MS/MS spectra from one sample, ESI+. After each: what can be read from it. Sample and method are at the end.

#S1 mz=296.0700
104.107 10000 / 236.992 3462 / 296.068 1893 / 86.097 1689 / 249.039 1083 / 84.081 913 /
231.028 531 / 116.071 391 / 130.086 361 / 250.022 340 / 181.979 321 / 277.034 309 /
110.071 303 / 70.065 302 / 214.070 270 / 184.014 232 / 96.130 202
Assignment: Small ions: 86.097 C5H12N+, 84.081 C5H10N+. Often a marker: 86.097 (leucine or isoleucine immonium); isomers are possible. No confident formula. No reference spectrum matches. Eluted at 0.3 min.

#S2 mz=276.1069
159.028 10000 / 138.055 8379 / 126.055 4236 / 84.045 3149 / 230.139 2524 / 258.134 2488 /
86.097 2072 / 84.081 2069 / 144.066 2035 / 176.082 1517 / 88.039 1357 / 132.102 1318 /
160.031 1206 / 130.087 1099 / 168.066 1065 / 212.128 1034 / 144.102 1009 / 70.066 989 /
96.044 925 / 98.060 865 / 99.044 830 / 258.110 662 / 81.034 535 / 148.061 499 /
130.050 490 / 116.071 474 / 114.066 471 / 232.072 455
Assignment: Tentatively N-Acetylmuramic Acid, CC(=O)NC1C(O)OC(CO)C(O)C1OC(C)C(=O)O (C11H19NO8, [M+H-H2O]+). Eluted at 0.4 min.
Peak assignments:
- 70.066: C4H8N+
- 81.034: C5H5O+
- 84.045: C4H6NO+
- 84.081: C5H10N+
- 86.097: C5H12N+
- 88.039: C3H6NO2+
- 96.044: C5H6NO+
- 98.060: C5H8NO+
- 99.044: C5H7O2+
- 116.071: C5H10NO2+
- 126.055: C6H8NO2+
- 130.050: C5H8NO3+
- 130.087: C6H12NO2+
- 132.102: C6H14NO2+
- 138.055: C7H8NO2+
- 144.066: C6H10NO3+
- 144.102: C7H14NO2+
- 148.061: C5H10NO4+
- 159.028: C6H7O5+
- 168.066: C8H10NO3+
Candidates, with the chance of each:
- N-Acetylmuramic Acid, CC(=O)NC1C(O)OC(CO)C(O)C1OC(C)C(=O)O as [M+H-H2O]+ (0.69)
- CC(O)=NC1C2OCC(O2)C(O)C1OC(C)C(=O)O as [M+H]+ (0.17)
- other (0.14)

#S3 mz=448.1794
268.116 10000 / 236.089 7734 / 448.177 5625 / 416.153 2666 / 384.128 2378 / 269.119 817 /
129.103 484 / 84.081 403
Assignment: Neutral losses: CH4O to 416.153, C6H12O6 to 268.116. No confident formula. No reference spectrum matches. Eluted at 0.4 min.

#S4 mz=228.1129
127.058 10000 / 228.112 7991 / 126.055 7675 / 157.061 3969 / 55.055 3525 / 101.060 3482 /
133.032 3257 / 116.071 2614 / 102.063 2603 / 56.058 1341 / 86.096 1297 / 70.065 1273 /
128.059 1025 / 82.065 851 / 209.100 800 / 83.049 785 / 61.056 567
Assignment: Small ions: 86.096 C5H12N+, 83.049 C5H7O+, 82.065 C5H8N+, 70.065 C4H8N+, 55.055 C4H7+. No confident formula. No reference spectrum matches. Eluted at 0.7 min.

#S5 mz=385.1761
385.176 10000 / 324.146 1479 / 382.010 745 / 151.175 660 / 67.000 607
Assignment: Tentative composition C21H25N2O5+. Eluted at 2.3 min.

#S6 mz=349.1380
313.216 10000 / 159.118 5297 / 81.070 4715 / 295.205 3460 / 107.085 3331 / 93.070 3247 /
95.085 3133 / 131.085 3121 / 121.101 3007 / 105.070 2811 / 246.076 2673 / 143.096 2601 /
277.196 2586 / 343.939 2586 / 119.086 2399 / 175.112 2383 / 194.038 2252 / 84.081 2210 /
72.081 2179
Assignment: Small ions: 131.085 C10H11+, 121.101 C9H13+, 119.086 C9H11+, 107.085 C8H11+, 105.070 C8H9+, 95.085 C7H11+, 93.070 C7H9+, 84.081 C5H10N+, 81.070 C6H9+, 72.081 C4H10N+. Often a marker: 84.081 (lysine or pipecolate immonium); isomers are possible. No confident formula. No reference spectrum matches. Eluted at 2.9 min.

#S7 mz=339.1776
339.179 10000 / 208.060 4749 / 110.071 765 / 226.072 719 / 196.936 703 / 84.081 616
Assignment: Small ions: 110.071 C5H8N3+, 84.081 C5H10N+. Often a marker: 110.071 (histidine immonium); isomers are possible. Candidate ion formulas, none certain: C14H23N6O4+ 0.22. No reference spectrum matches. Eluted at 3.1 min.

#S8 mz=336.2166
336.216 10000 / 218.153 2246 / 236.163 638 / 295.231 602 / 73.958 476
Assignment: C19H30NO4+; most likely C19H29NO4 as [M+H]+. No structure assigned. Eluted at 3.3 min.
Peak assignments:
- 218.153: C14H20NO+
- 336.216: precursor

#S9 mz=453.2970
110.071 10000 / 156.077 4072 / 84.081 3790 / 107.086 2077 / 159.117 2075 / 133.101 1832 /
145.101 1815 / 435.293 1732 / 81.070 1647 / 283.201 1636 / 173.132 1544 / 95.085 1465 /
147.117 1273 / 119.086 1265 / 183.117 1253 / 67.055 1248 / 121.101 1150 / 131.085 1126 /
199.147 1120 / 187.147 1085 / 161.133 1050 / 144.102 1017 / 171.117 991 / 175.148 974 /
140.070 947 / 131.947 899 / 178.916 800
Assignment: Small ions: 173.132 C13H17+, 171.117 C13H15+, 159.117 C12H15+, 156.077 C6H10N3O2+, 147.117 C11H15+, 145.101 C11H13+, 140.070 C7H10NO2+, 133.101 C10H13+, 131.085 C10H11+, 121.101 C9H13+, 119.086 C9H11+, 110.071 C5H8N3+, 107.086 C8H11+, 95.085 C7H11+, 84.081 C5H10N+, 81.070 C6H9+, 67.055 C5H7+. Often a marker: 110.071 (histidine immonium), 84.081 (lysine or pipecolate immonium); isomers are possible. No confident formula. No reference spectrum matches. Eluted at 4.1 min.

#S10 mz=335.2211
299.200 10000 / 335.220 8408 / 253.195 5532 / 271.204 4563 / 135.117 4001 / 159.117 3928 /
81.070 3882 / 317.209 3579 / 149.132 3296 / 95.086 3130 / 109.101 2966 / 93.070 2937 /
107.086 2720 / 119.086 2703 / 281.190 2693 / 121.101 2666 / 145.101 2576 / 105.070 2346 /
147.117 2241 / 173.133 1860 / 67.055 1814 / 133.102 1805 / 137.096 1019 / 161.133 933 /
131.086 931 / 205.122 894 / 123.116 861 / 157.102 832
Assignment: Neutral losses: 2 H2O to 299.200, 3 H2O to 281.190, CH2O2 + H2O to 271.204. Small ions: 173.133 C13H17+, 161.133 C12H17+, 159.117 C12H15+, 157.102 C12H13+, 149.132 C11H17+, 147.117 C11H15+, 145.101 C11H13+, 137.096 C9H13O+, 135.117 C10H15+, 133.102 C10H13+, 131.086 C10H11+, 123.116 C9H15+, 121.101 C9H13+, 119.086 C9H11+, 109.101 C8H13+, 107.086 C8H11+, 105.070 C8H9+, 95.086 C7H11+, 93.070 C7H9+, 81.070 C6H9+, 67.055 C5H7+. No confident formula. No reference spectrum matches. Eluted at 4.3 min.

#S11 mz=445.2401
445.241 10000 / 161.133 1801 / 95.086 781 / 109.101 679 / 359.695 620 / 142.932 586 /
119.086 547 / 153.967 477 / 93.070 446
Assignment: Small ions: 161.133 C12H17+, 119.086 C9H11+, 109.101 C8H13+, 95.086 C7H11+, 93.070 C7H9+. Candidate ion formulas, none certain: C20H38NaO9+ 0.28; C26H37O4S+ 0.10. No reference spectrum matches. Eluted at 5.0 min.

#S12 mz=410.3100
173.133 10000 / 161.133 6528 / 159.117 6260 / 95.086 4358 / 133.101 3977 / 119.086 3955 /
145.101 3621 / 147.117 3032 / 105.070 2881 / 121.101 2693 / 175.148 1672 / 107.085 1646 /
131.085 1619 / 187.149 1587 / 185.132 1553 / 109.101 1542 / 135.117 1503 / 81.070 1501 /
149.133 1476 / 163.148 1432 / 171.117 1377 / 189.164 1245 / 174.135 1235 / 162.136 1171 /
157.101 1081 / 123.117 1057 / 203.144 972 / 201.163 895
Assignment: Small ions: 173.133 C13H17+, 171.117 C13H15+, 163.148 C12H19+, 161.133 C12H17+, 159.117 C12H15+, 157.101 C12H13+, 149.133 C11H17+, 147.117 C11H15+, 145.101 C11H13+, 135.117 C10H15+, 133.101 C10H13+, 131.085 C10H11+, 123.117 C9H15+, 121.101 C9H13+, 119.086 C9H11+, 109.101 C8H13+, 107.085 C8H11+, 105.070 C8H9+, 95.086 C7H11+, 81.070 C6H9+. Candidate ion formulas, none certain: C20H44NO7+ 0.44. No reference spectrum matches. Eluted at 5.0 min.

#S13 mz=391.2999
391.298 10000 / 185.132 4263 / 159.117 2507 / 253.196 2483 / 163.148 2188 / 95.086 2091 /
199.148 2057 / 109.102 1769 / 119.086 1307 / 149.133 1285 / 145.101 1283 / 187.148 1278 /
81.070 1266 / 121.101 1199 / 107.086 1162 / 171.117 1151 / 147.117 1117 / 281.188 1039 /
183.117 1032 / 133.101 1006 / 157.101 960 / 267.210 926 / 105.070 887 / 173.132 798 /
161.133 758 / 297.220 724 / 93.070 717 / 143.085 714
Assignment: Tentative composition C28H39O+. Eluted at 6.5 min.
Peak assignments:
- 81.070: C6H9+
- 93.070: C7H9+
- 95.086: C7H11+
- 105.070: C8H9+
- 107.086: C8H11+
- 109.102: C8H13+
- 119.086: C9H11+
- 121.101: C9H13+
- 133.101: C10H13+
- 143.085: C11H11+
- 145.101: C11H13+
- 147.117: C11H15+
- 149.133: C11H17+
- 157.101: C12H13+
- 159.117: C12H15+
- 161.133: C12H17+
- 163.148: C12H19+
- 171.117: C13H15+
- 173.132: C13H17+
- 183.117: C14H15+
- 185.132: C14H17+
- 187.148: C14H19+
- 199.148: C15H19+
- 253.196: C19H25+
- 267.210: C20H27+
- 297.220: C21H29O+
- 391.298: precursor

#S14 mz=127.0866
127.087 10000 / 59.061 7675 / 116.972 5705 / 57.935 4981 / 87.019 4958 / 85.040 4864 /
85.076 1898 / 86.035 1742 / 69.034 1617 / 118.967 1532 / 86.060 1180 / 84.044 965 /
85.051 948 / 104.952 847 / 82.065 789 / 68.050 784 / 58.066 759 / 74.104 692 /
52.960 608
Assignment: C6H11N2O+; most likely C6H10N2O as [M+H]+. No structure assigned. Eluted at 9.2 min.

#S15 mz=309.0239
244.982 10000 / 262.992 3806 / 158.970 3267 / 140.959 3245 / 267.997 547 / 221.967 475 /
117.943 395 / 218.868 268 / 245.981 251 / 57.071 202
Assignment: Reads as inorganic or metal-containing ion. Eluted at 9.7 min.

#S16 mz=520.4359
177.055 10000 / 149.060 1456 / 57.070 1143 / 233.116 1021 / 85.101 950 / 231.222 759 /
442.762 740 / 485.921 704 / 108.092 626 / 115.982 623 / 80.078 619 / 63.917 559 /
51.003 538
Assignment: C32H58NO4+; most likely C32H54O4 as [M+NH4]+. No structure assigned. This scan alone may not settle the call. Eluted at 10.0 min.
Peak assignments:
- 57.070: C4H9+
- 85.101: C6H13+
- 149.060: C9H9O2+
- 177.055: C10H9O3+

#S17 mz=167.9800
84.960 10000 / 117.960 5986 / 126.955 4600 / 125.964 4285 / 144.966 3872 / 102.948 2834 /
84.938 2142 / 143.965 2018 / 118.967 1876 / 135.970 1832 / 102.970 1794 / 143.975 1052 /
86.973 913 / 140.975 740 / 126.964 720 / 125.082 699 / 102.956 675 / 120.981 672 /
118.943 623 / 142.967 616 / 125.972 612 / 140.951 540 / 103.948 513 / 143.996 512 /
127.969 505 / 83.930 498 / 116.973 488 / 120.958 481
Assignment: Reads as inorganic or metal-containing ion. Eluted at 11.9 min.

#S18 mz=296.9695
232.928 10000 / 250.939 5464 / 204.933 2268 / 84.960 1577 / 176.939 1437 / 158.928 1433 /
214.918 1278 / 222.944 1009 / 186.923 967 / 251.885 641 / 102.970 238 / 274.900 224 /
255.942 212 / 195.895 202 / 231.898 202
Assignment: Reads as inorganic or metal-containing ion. Eluted at 12.1 min.

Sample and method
Organism: Rattus norvegicus
Mass spectrometer: Q Exactive
Study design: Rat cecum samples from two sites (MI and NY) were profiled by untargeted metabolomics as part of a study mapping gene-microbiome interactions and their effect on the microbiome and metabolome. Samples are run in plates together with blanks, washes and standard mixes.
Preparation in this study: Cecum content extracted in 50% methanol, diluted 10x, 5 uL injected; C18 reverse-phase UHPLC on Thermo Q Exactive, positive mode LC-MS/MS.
Sample metadata: method: C18 reverse phase, positive mode, Q Exactive; setting: site MI; extract: 50% MeOH; material: cecum
Project: CMI - SEED - Cecum Metabolomics
Keywords: rat, cecum, SEED, CMI
Accession: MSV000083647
